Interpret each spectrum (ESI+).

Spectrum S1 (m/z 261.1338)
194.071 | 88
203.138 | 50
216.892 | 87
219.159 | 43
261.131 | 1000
Ion formula probably C10H22NaO6+. Another ion of the same compound would help confirm this. Retention 9.8 min.

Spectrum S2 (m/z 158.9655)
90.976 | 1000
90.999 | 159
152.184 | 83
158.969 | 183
Likely salt cluster ion: C2H2O4Na3+. A better scan would help confirm this. Retention 9.8 min.

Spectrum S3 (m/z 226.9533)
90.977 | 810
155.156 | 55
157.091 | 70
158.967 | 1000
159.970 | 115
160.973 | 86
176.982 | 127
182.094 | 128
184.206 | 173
Likely inorganic or metal-containing ion. Retention 9.9 min.

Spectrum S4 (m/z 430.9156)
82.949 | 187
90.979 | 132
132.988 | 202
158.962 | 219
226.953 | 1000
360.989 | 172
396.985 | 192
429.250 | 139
Likely inorganic or metal-containing ion. Retention 9.9 min.

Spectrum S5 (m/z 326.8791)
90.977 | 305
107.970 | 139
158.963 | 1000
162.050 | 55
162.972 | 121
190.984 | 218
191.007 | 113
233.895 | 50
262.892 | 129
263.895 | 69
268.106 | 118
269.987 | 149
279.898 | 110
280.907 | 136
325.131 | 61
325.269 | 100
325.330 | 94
Likely salt cluster ion: C2H6O6Cl2Na4K+. A better scan would help confirm this. Retention 9.6 min.

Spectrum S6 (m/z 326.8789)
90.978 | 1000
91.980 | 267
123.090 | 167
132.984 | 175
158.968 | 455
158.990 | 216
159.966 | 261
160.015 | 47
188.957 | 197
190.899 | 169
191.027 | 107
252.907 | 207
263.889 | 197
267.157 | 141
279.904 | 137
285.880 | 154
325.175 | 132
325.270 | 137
Likely inorganic or metal-containing ion. A better scan would help confirm this. Retention 9.8 min.

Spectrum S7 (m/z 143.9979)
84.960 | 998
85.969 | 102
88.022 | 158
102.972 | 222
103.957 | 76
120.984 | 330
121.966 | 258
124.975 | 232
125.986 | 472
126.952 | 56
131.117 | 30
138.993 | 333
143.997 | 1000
Likely inorganic or metal-containing ion. Retention 10.0 min.

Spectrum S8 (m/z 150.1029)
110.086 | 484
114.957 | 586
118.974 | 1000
Ion formula probably C8H12N3+. Retention 9.5 min.

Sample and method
Organism: Homo sapiens
Mass spectrometer: maXis
Sample: material: facial skin swab; method: C18 reverse phase, ESI positive, maXis; clinical group: healthy; extract: ethanol-water 1:1
Data set: Shiseido skin samples
Repository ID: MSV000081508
